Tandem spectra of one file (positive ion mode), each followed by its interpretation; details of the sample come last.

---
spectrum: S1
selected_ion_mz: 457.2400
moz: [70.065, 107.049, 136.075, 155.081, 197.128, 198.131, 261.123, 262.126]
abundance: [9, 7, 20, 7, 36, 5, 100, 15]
label: ["C4H8N+", "C7H7O+", "C8H10NO+", "C7H11N2O2+", "C10H17N2O2+", null, "C14H17N2O3+", null]
Interpretation: [M+H]+ of C24H32N4O5; a weak lead is Mabetailiamide, CC(C)C1NC(=O)C2CCCN2C(=O)C(Cc2ccc(O)cc2)NC(=O)C2CCCN2C1=O or something close to it. Likely class: Carboxylic acids and derivatives. Retention time: 1.4 min.
Possible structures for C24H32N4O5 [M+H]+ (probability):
Mabetailiamide, CC(C)C1NC(=O)C2CCCN2C(=O)C(Cc2ccc(O)cc2)NC(=O)C2CCCN2C1=O, p=0.60
other, p=0.40

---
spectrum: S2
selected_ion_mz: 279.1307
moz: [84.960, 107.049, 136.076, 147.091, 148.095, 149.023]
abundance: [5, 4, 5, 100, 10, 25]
label: [null, "C7H7O+", "C8H10NO+", "C9H11N2+ (*n1cnc2cc(C)c(C)cc21)", null, "C8H5O3+"]
Interpretation: Likely alpha-ribazole, Cc1cc2ncn(C3OC(CO)C(O)C3O)c2cc1C (C14H18N2O4, [M+H]+). Likely class: Nucleoside and nucleotide analogues. Retention time: 1.6 min.
Possible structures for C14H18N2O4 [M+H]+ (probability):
alpha-ribazole, Cc1cc2ncn(C3OC(CO)C(O)C3O)c2cc1C, p=0.80
other, p=0.20

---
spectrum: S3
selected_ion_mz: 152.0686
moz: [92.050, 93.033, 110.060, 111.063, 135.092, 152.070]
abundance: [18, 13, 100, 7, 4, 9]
label: ["C6H6N+ loss of C2H4O2", "C6H5O+ (*c1ccc(O)cc1)", "C6H8NO+ loss of C2H2O", null, null, "C8H10NO2+ (precursor)"]
Interpretation: Likely Acetaminophen, CC(=O)Nc1ccc(O)cc1 (C8H9NO2, [M+H]+). Retention time: 1.7 min.
Possible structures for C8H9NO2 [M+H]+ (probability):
Acetaminophen, CC(=O)Nc1ccc(O)cc1, p=0.88
other, p=0.12

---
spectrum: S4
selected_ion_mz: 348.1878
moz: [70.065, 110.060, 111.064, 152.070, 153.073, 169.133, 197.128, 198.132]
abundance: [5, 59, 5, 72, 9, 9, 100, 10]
label: ["C4H8N+", "C6H8NO+", null, "C8H10NO2+", null, "C9H17N2O+", "C10H17N2O2+", null]
Interpretation: C16H27N3NaO4+; most likely C16H27N3O4 as [M+Na]+. No structure assigned. This scan alone may not settle the call. Retention time: 1.7 min.
Possible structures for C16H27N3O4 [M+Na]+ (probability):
Ile-Pro-Pro, CCC(C)C(N)C(=O)N1CCCC1C(=O)N1CCCC1C(=O)O, p=0.13
Leu-Pro-Pro, CC(C)CC(N)C(=O)N1CCCC1C(=O)N1CCCC1C(=O)O, p=0.03
other, p=0.84

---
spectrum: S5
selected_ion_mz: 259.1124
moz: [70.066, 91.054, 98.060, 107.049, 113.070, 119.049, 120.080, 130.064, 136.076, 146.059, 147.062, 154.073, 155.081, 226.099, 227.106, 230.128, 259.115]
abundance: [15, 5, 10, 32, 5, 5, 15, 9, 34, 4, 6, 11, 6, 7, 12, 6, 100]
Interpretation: By mass alone: 120.080 C8H10N+, 113.070 C5H9N2O+, 107.049 C7H7O+, 98.060 C5H8NO+, 91.054 C7H7+, 70.066 C4H8N+. Often a marker: 120.080 (phenylalanine immonium), 70.066 (proline immonium); isomers are possible. Candidate ion formulas, none certain: C8H15N6O4+ (score 0.22, explains 77%). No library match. Retention time: 2.3 min.

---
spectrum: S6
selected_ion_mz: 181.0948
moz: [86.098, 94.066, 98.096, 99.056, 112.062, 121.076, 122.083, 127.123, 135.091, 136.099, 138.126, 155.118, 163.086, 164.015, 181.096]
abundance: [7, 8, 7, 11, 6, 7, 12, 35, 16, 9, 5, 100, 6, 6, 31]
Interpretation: Tentative composition C9H13N2O2+. Much of the strong signal is not assigned to this ion. Retention time: 2.5 min.

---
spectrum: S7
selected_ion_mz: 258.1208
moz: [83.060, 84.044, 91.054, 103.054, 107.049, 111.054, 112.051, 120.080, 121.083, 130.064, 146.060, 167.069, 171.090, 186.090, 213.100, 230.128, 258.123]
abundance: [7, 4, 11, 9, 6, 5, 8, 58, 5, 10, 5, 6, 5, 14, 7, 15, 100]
label: ["C4H7N2+", "C4H6NO+", "C7H7+", "C8H7+", "C7H7O+", "C5H7N2O+", "C4H6N3O+", "C8H10N+", null, "C9H8N+", "C9H8NO+", null, null, null, null, "C13H16N3O+ loss of CO", "C14H16N3O2+ (precursor)"]
Interpretation: C14H16N3O2+; most likely C14H15N3O2 as [M+H]+. No structure assigned. Likely class: Carboxylic acids and derivatives. Retention time: 2.7 min.
Possible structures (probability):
3-[(2R,5R)-5-benzyl-3,6-dioxopiperazin-2-yl]propanenitrile, N#CCCC1NC(=O)C(Cc2ccccc2)NC1=O as [M+H]+, p=0.15
Cyclo(S-Phe-S-Gln), NC(=O)CCC1NC(=O)C(Cc2ccccc2)NC1=O as [M+H-H2O]+, p=0.06
other, p=0.79

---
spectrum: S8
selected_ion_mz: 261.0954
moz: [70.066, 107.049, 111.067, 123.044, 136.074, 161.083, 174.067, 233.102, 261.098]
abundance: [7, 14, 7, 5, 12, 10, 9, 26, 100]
label: ["C4H8N+", "C7H7O+", "C4H7N4+", "C7H7O2+", "C6H8N4+•", "C8H9N4+", "C9H8N3O+ loss of C3H5NO2", "C11H13N4O2+ loss of CO", "C12H13N4O3+ (precursor)"]
Interpretation: C12H13N4O3+; most likely C12H12N4O3 as [M+H]+. No structure assigned. Retention time: 2.9 min.
Possible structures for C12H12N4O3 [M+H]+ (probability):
Nc1ncc(Cc2cc(O)c(C=O)c(O)c2)c(N)n1 (in silico), p=0.16
other, p=0.84

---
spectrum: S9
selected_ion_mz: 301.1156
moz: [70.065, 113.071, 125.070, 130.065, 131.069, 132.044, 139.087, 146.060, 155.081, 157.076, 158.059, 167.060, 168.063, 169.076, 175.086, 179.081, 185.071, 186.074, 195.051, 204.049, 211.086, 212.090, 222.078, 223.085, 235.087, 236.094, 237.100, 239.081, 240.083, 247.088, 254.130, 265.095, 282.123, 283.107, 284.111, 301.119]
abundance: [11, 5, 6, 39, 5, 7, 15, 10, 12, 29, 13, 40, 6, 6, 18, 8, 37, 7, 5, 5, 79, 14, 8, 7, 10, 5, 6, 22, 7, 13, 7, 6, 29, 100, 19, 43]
label: ["C4H8N+", "C5H9N2O+", "C6H9N2O+", "C9H8N+", null, "C8H6NO+", "C7H11N2O+", "C9H8NO+", "C7H11N2O2+", "C10H9N2+", "C10H8NO+", "C11H7N2+", null, "C11H9N2+", "C10H11N2O+", "C9H11N2O2+", "C11H9N2O+", null, null, null, "C13H11N2O+ loss of C3H6O3", null, null, null, "C15H11N2O+ loss of CH6O3", null, null, "C14H11N2O2+ loss of C2H6O2", null, "C16H11N2O+ loss of 3 H2O", null, null, null, "C16H15N2O3+ loss of H2O", null, "C16H17N2O4+ (precursor)"]
Interpretation: [M+H]+ of C16H16N2O4; best candidate, uncertain: 3,4,5-trihydroxy-1-(9H-pyrido[3,4-b]indol-1-yl)pentan-1-one, O=C(CC(O)C(O)CO)c1nccc2c1[nH]c1ccccc12. Retention time: 3.7 min.
Possible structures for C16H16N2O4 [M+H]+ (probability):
3,4,5-trihydroxy-1-(9H-pyrido[3,4-b]indol-1-yl)pentan-1-one, O=C(CC(O)C(O)CO)c1nccc2c1[nH]c1ccccc12, p=0.54
3,4,5-trihydroxy-2-(9H-pyrido[3,4-b]indol-1-yl)pentanal, O=CC(c1nccc2c1[nH]c1ccccc12)C(O)C(O)CO, p=0.04
other, p=0.42

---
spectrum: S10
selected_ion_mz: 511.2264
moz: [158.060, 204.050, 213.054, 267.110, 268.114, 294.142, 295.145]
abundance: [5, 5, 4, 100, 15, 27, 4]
label: ["C10H8NO+", null, "C13H9O3+", null, null, "C12H21N3NaO4+", null]
Interpretation: The ion is C28H32N4NaO4+. This scan alone may not settle the call. Retention time: 3.9 min.

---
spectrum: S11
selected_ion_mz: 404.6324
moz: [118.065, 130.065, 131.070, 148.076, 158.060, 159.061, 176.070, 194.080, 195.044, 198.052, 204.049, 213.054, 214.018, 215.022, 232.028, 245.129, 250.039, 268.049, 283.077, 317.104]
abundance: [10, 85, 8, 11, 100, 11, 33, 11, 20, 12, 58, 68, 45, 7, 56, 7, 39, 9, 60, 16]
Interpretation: By mass alone: 130.065 C9H8N+, 118.065 C8H8N+. Often a marker: 130.065 (indole methylene); isomers are possible. No confident formula. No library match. Retention time: 4.0 min.

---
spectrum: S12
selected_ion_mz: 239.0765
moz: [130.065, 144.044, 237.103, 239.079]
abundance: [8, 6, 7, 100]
label: ["C9H8N+", "C9H6NO+ loss of C3H6NNaO", null, "C12H12N2NaO2+ (precursor)"]
Interpretation: Tentative composition C12H12N2NaO2+. Retention time: 4.0 min.

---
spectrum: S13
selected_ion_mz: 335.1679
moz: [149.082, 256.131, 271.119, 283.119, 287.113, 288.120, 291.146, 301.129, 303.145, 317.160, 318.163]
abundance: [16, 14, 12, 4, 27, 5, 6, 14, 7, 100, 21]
label: ["C7H9N4+", "C14H16N4O+•", "C14H15N4O2+ loss of C2H8O2", "C15H15N4O2+ loss of CH8O2", "C14H15N4O3+ loss of C2H8O", null, null, "C15H17N4O3+ loss of CH6O", "C15H19N4O3+ loss of CH4O", "C16H21N4O3+ loss of H2O", null]
Interpretation: C16H23N4O4+; most likely C16H22N4O4 as [M+H]+. No structure assigned. Retention time: 4.2 min.

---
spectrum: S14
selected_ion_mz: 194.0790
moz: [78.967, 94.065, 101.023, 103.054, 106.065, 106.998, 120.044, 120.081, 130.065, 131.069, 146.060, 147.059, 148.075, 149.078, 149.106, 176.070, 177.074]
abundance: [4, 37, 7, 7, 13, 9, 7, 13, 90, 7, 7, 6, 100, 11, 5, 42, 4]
label: [null, "C6H8N+", "C4H5O3+ loss of C6H7N", "C8H7+ loss of C2H5NO3", "C7H8N+ loss of C3H4O3", null, "C7H6NO+ loss of C3H6O2", "C8H10N+ loss of C2H2O3", "C9H8N+ loss of CH2O2 + H2O", null, "C9H8NO+ loss of CH4O2", null, "C9H10NO+ loss of CH2O2", null, null, "C10H10NO2+ loss of H2O", null]
Interpretation: [M+H]+ of C10H11NO3; best candidate, uncertain: 4-(2-aminophenyl)-4-oxobutanoic acid, Nc1ccccc1C(=O)CCC(=O)O. Retention time: 4.3 min.
Possible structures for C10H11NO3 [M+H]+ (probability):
4-(2-aminophenyl)-4-oxobutanoic acid, Nc1ccccc1C(=O)CCC(=O)O, p=0.54
other, p=0.46

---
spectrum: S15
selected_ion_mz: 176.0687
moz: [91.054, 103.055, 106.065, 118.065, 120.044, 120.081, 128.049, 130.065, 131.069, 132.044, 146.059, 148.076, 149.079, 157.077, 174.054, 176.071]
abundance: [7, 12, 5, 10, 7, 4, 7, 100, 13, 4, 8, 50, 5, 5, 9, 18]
label: ["C7H7+ loss of C3H3NO2", "C8H7+ loss of C2H3NO2", "C7H8N+ loss of C3H2O2", "C8H8N+ loss of C2H2O2", "C7H6NO+ loss of C3H4O", "C8H10N+ loss of C2O2", "C9H6N+ loss of CH4O2", "C9H8N+ loss of CH2O2", null, "C8H6NO+ loss of C2H4O", "C9H8NO+ loss of CH2O", "C9H10NO+ loss of CO", null, null, null, "C10H10NO2+ (precursor)"]
Interpretation: [M+H]+ of C10H9NO2; best candidate, uncertain: Indole-3-acetic acid, O=C(O)Cc1c[nH]c2ccccc12. Retention time: 4.4 min.
Possible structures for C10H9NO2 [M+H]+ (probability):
Indole-3-acetic acid, O=C(O)Cc1c[nH]c2ccccc12, p=0.65
other, p=0.35

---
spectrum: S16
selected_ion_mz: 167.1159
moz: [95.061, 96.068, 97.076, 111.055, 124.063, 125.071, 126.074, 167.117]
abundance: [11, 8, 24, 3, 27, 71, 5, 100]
label: ["C5H7N2+ loss of C4H8O", null, "C5H9N2+ loss of C4H6O", "C5H7N2O+ loss of C4H8", "C6H8N2O+•", "C6H9N2O+ loss of C3H6", null, "C9H15N2O+ (precursor)"]
Interpretation: [M+H]+ of C9H14N2O; a weak lead is 3-Isobutyl-2-methoxypyrazine, COc1nccnc1CC(C)C or something close to it. Retention time: 4.5 min.
Possible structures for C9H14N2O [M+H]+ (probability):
3-Isobutyl-2-methoxypyrazine, COc1nccnc1CC(C)C, p=0.42
5-methyl-3-(2-methylpropyl)-1H-pyrazin-2-one, Cc1c[nH]c(=O)c(CC(C)C)n1, p=0.08
1-methyl-3-(2-methylpropyl)pyrazin-2-one, CC(C)Cc1nccn(C)c1=O, p=0.05
Cc1cnc(CC(C)C)c(=O)[nH]1 (in silico), p=0.03
Cc1ncc(CC(C)C)nc1O (in silico), p=0.03
other, p=0.39

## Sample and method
Organism or sample type: Burkholderia
Mass spectrometer: impact
This injection: time: 48 h; extract: ethyl acetate; medium: LB
Study: Burkholderia trimethoprim LB
